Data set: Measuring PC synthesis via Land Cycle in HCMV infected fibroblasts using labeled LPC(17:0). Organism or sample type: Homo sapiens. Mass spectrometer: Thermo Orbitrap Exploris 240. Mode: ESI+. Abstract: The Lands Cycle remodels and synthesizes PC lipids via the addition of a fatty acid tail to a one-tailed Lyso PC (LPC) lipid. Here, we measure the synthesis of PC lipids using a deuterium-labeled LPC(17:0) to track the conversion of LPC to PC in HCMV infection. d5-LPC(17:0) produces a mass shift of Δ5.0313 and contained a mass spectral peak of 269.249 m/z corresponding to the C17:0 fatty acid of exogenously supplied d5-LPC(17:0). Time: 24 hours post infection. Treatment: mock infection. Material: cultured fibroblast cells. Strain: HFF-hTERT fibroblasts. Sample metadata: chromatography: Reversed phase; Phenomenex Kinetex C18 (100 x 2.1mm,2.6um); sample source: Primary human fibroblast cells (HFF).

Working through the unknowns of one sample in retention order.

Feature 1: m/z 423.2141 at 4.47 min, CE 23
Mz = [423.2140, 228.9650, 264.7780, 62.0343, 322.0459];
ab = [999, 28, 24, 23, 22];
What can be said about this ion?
Best ion formula, uncertain: C24H32NaO5+. Another ion of the same compound would help confirm this.

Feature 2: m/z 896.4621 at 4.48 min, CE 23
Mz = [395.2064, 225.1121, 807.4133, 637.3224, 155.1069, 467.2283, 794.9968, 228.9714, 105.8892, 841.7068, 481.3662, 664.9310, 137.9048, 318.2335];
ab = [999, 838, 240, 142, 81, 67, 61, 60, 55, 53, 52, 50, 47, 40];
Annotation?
Ion C45H70NO17+, likely [M+NH4]+ of C45H66O17; structure open. Likely class: Carboxylic acids and derivatives. Confidence 0.84.
Fragment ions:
807.4133 = C42H63O15+ (loss of C3H7NO2)
637.3224 = C33H49O12+
481.3662 = C32H49O3+
467.2283 = C24H35O9+
395.2064 = C21H31O7+
225.1121 = C12H17O4+
155.1069 = C9H15O2+

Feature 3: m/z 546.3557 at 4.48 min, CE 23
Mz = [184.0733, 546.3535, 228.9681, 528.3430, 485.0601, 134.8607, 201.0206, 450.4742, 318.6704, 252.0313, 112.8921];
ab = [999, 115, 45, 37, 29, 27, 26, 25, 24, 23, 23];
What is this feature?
A weak lead: LPC 20:3, C28H52NO7P, [M+H]+. Confidence 0.54.
Fragment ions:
546.3535 = C28H53NO7P+ (precursor)
184.0733 = C5H15NO4P+

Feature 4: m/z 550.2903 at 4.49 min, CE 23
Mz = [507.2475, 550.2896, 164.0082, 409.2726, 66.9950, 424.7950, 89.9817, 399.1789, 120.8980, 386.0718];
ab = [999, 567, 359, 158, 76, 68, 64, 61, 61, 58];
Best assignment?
Ion C27H46NNaO7P+, likely [M+Na]+ of C27H46NO7P; structure open. Likely class: Glycerophospholipids. Confidence 0.95.
Fragment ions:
550.2896 = C27H46NNaO7P+ (precursor)
507.2475 = C25H41NaO7P+ (loss of C2H5N)
164.0082 = C2H8NNaO4P+
89.9817 = CNO4+

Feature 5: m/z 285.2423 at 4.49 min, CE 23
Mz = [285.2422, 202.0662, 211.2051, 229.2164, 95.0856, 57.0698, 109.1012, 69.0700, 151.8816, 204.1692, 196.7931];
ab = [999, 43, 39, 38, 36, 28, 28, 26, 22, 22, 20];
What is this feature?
Best ion formula, uncertain: C17H33O3+. Confidence 0.73.
Fragment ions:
285.2422 = C17H33O3+ (precursor)
229.2164 = C14H29O2+ (loss of C3H4O)
211.2051 = C14H27O+ (loss of C3H6O2)
109.1012 = C8H13+
95.0856 = C7H11+
69.0700 = C5H9+
57.0698 = C4H9+

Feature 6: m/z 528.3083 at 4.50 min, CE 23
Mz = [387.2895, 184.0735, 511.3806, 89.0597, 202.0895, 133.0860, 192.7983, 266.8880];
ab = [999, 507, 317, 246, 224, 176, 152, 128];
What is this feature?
Best ion formula, uncertain: C27H47NO7P+. Likely class: Glycerophospholipids. Confidence 0.74.
Fragment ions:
387.2895 = C25H39O3+
184.0735 = C5H15NO4P+

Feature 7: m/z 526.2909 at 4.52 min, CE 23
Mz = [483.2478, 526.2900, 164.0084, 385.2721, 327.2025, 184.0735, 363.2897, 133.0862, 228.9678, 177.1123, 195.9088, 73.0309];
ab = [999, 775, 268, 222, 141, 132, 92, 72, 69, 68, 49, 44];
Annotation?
Best ion formula, uncertain: C25H46NNaO7P+. Likely class: Glycerophospholipids. Confidence 0.57. The spectrum may be mixed.
Fragment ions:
526.2900 = C25H46NNaO7P+ (precursor)
483.2478 = C23H41NaO7P+ (loss of C2H5N)
363.2897 = C23H39O3+
164.0084 = C2H8NNaO4P+

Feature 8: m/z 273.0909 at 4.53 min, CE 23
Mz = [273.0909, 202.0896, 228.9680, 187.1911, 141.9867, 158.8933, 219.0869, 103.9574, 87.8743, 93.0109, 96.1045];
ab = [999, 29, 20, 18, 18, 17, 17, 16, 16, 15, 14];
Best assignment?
Best ion formula, uncertain: C19H13O2+. A better scan would help confirm this.

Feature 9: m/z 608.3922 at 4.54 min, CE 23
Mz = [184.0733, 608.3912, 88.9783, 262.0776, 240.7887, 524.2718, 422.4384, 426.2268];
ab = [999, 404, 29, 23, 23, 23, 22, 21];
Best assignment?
Best ion formula, uncertain: C30H59NO9P+. Likely class: Glycerophospholipids. Confidence 0.75.
Fragment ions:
608.3912 = C30H59NO9P+ (precursor)
184.0733 = C5H15NO4P+

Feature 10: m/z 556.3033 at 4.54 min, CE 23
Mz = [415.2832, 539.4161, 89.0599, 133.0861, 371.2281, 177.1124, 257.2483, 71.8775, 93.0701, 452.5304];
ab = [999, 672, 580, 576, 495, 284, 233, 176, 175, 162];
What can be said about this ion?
Best ion formula, uncertain: C28H47NO8P+. Confidence 0.75.
Fragment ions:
415.2832 = C26H39O4+
257.2483 = C16H33O2+
93.0701 = C7H9+

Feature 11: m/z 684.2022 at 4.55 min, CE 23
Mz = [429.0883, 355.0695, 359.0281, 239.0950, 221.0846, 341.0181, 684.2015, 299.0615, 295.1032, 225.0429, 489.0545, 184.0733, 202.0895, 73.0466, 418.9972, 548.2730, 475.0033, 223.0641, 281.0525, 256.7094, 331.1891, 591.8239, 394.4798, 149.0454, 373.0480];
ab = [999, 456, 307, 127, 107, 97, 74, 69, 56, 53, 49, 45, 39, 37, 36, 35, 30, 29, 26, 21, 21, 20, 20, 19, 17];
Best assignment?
Reads as siloxane background ion. Confidence 0.95.

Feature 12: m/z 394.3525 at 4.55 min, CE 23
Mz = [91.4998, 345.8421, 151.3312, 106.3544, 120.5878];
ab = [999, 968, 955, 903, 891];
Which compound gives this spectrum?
Best ion formula, uncertain: C21H48NO5+. Another ion of the same compound would help confirm this. Much of the strong signal is not assigned to this ion. The spectrum may be mixed.

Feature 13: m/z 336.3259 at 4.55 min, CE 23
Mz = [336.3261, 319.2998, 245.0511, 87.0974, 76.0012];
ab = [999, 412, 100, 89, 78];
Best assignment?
Best ion formula, uncertain: C22H42NO+. Confidence 0.88.
Fragment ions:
336.3261 = C22H42NO+ (precursor)
319.2998 = C22H39O+ (loss of NH3)

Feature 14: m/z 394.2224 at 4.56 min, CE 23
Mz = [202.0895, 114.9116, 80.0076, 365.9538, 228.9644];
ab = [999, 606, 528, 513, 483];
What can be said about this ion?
Best ion formula, uncertain: C21H32NO6+. A better scan would help confirm this. Much of the strong signal is not assigned to this ion.

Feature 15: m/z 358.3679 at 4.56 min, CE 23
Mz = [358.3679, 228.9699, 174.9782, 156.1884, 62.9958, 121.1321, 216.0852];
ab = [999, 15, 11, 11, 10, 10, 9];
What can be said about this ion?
Best ion formula, uncertain: C22H48NO2+. The spectrum may be mixed.
